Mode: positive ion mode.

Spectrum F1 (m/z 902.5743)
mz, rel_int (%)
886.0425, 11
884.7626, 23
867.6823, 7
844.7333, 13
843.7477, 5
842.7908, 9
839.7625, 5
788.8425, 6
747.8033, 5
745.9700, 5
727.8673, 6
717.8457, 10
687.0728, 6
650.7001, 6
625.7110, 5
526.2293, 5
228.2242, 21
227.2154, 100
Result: Tentative composition C47H85NO13P+. Another ion of the same compound would help confirm this. Some main peaks are unassigned, so the spectrum may be mixed. Eluted at 49.1 min.

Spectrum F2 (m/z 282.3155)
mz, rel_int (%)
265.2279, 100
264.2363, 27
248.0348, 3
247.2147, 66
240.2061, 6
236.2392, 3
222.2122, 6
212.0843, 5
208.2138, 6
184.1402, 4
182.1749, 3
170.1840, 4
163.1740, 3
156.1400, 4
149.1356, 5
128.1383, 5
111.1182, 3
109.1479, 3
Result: Tentative composition C19H40N+. A better scan would help confirm this. Eluted at 49.2 min.

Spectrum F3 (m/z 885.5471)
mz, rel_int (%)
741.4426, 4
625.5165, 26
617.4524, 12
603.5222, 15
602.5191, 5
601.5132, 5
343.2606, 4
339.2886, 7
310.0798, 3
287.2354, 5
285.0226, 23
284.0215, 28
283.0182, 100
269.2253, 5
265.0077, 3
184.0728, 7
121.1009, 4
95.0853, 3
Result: Tentative composition C47H82O13P+. (p = 0.67). Eluted at 49.3 min.
Peak assignments: 617.4524 C34H66O7P+ | 343.2606 C23H35O2+ | 339.2886 C21H39O3+ | 287.2354 C20H31O+ | 283.0182 C8H12O9P+ | 269.2253 C20H29+

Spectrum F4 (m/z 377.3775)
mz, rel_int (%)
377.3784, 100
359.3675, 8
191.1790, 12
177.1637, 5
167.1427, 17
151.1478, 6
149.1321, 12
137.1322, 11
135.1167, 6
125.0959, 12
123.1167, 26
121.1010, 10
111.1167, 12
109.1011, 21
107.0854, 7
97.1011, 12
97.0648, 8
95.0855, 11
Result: Tentative composition C26H49O+. (p = 0.81). Eluted at 49.4 min.
Peak assignments: 377.3784 C26H49O+ precursor | 359.3675 C26H47+ (H2O lost) | 191.1790 C14H23+ | 177.1637 C13H21+ | 167.1427 C11H19O+ | 151.1478 C11H19+ | 149.1321 C11H17+ | 137.1322 C10H17+ | 135.1167 C10H15+ | 125.0959 C8H13O+ | 123.1167 C9H15+ | 121.1010 C9H13+ | 111.1167 C8H15+ | 109.1011 C8H13+ | 107.0854 C8H11+ | 97.1011 C7H13+ | 97.0648 C6H9O+ | 95.0855 C7H11+

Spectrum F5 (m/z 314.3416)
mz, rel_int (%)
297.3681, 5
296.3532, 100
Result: Tentative composition C20H44NO+. A better scan would help confirm this. Eluted at 49.5 min.

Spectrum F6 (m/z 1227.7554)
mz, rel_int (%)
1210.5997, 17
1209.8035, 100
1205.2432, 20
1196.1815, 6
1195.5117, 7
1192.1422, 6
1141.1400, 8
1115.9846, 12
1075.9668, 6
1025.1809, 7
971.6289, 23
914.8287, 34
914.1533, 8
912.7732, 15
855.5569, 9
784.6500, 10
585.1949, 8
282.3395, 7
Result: Tentative composition C60H111N2O23+. Another ion of the same compound would help confirm this. Some main peaks are unassigned, so the spectrum may be mixed. Eluted at 49.6 min.

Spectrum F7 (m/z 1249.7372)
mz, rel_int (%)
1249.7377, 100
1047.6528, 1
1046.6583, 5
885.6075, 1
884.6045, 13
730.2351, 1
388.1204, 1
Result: Tentatively CCCCCCCCCCCCCC=CC(O)C(COC1OC(CO)C(OC2OC(CO)C(OC3OC(CO)C(O)C(O)C3NC(C)=O)C(OC3OC(CO)C(O)C(O)C3O)C2O)C(O)C1O)NC(=O)CCCCCCCCCCCCCCC or a related isomer (C60H110N2O23, [M+Na]+). Likely class: Sphingolipids. (p = 0.52). Eluted at 49.6 min.
Peak assignments: 1249.7377 C60H110N2NaO23+ precursor | 1046.6583 C52H97NNaO18+

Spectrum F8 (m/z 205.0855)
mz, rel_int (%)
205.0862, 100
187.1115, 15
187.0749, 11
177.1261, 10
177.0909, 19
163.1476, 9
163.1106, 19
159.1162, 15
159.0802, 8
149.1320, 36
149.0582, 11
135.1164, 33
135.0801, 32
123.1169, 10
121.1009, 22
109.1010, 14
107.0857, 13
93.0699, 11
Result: Ion formula C12H13O3+; adduct and structure open. Eluted at 49.7 min.

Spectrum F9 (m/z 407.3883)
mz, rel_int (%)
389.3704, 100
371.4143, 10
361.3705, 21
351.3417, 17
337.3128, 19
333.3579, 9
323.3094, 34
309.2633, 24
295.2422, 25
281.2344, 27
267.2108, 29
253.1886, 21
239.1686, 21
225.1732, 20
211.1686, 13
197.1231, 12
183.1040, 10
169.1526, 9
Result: Ion formula C27H51O2+; adduct and structure open. A better scan would help confirm this. Some main peaks are unassigned, so the spectrum may be mixed. Eluted at 49.7 min.

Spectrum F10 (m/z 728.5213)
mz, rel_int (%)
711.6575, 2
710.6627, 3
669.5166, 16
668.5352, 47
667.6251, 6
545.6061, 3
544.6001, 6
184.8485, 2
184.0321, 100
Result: Tentatively the lipid PC 32:3 (C40H74NO8P, [M+H]+). (p = 0.59). Eluted at 49.8 min.

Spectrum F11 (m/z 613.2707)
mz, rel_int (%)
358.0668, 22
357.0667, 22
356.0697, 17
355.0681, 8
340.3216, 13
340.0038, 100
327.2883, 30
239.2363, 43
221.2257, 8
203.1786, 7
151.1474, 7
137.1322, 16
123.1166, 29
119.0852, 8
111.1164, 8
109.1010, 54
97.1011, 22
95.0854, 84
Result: Fragments with one fitting formula: 111.1164 C8H15+, 97.1011 C7H13+. Formula: undetermined. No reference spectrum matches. Eluted at 49.8 min.

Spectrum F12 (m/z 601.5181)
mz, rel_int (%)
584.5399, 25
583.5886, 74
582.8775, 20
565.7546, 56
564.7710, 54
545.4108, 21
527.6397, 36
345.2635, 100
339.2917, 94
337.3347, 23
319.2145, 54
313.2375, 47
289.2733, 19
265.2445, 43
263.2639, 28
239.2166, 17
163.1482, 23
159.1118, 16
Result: Tentative composition C39H69O4+. Eluted at 49.9 min.

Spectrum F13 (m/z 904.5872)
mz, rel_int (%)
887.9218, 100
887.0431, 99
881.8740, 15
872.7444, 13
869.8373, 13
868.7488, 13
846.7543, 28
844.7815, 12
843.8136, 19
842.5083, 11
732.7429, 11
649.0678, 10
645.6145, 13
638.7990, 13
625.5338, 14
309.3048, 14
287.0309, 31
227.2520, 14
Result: Tentative composition C47H87NO13P+. Some main peaks are unassigned, so the spectrum may be mixed. Eluted at 49.9 min.

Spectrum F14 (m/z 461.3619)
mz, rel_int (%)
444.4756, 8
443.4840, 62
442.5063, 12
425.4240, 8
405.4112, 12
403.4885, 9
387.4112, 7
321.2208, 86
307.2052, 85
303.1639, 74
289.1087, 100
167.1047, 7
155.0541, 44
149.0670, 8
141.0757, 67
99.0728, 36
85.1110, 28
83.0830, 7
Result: Ion formula C29H49O4+; adduct and structure open. A better scan would help confirm this. Some main peaks are unassigned, so the spectrum may be mixed. Eluted at 50.0 min.

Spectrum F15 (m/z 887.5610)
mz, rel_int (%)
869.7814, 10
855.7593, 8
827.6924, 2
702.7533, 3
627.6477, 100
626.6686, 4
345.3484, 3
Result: Likely formula C47H83O13P ([M+H]+, ion C47H84O13P+). A better scan would help confirm this. (p = 0.90). Eluted at 50.1 min.

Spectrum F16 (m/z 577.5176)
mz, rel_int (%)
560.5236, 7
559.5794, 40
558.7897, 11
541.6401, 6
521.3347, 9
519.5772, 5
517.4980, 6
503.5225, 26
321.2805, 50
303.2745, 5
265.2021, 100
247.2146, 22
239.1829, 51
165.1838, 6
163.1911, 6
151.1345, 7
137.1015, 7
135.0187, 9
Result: Ion formula C37H69O4+; adduct and structure open. A better scan would help confirm this. Eluted at 50.5 min.

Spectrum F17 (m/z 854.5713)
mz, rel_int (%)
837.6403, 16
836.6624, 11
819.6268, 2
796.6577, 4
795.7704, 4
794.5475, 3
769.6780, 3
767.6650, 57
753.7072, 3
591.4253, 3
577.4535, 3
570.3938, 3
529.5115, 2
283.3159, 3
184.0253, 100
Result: Tentative composition C43H85NO13P+. Another ion of the same compound would help confirm this. (p = 0.60). Eluted at 50.5 min.
Peak assignments: 184.0253 C7H6NO5+

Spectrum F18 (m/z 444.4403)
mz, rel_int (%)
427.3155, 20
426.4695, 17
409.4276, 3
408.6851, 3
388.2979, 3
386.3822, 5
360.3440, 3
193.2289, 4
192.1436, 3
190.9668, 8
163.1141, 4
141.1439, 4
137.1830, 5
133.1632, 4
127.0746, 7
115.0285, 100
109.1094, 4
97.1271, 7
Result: Tentative composition C27H58NO3+. A better scan would help confirm this. Eluted at 50.5 min.

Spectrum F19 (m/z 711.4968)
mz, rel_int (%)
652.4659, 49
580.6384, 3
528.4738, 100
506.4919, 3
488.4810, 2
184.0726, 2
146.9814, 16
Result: Tentative composition C38H73NaO8P+. Another ion of the same compound would help confirm this. (p = 0.71). Eluted at 50.6 min.
Peak assignments: 146.9814 C2H5NaO4P+

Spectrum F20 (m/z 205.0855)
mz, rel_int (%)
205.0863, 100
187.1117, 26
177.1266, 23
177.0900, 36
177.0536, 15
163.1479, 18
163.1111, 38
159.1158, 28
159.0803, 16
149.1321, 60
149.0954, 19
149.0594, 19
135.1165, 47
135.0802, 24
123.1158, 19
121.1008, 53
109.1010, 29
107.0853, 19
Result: Ion formula C12H13O3+; adduct and structure open. A better scan would help confirm this. Eluted at 50.7 min.

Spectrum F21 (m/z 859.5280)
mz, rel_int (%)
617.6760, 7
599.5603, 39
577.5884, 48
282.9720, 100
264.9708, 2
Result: Tentative composition C43H81NaO13P+. A better scan would help confirm this. Eluted at 50.7 min.

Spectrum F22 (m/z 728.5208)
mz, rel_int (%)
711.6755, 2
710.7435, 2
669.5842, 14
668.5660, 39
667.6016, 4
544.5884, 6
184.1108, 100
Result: Tentatively the lipid PC 32:3 (C40H74NO8P, [M+H]+). A better scan would help confirm this. (p = 0.67). Eluted at 50.9 min.

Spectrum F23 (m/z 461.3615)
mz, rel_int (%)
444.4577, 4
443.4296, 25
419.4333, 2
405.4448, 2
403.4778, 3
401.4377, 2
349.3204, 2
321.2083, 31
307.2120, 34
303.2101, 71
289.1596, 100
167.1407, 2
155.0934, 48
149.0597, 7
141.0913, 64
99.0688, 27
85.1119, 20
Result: Ion formula C29H49O4+; adduct and structure open. A better scan would help confirm this. Some main peaks are unassigned, so the spectrum may be mixed. Eluted at 50.9 min.

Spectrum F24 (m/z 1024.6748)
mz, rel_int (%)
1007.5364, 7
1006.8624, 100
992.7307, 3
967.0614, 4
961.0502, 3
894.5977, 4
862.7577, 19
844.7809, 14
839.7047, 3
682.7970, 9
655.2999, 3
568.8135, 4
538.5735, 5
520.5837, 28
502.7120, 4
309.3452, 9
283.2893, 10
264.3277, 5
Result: Tentative composition C52H98NO18+. Another ion of the same compound would help confirm this. Some main peaks are unassigned, so the spectrum may be mixed. Eluted at 50.9 min.

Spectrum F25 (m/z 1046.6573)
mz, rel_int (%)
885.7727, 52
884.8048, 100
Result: Ion formula C52H97NNaO18+; adduct and structure open. A better scan would help confirm this. Eluted at 51.0 min.

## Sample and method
Organism: Homo sapiens
Acquired on: LTQ Orbitrap Velos
Preparation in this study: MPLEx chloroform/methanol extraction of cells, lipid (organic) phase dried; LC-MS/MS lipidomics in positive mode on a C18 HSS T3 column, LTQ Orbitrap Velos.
Material: primary lung fibroblasts
Treatment: mock infection (control)
Method: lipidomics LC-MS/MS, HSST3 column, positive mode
Time: 24 h
Dataset: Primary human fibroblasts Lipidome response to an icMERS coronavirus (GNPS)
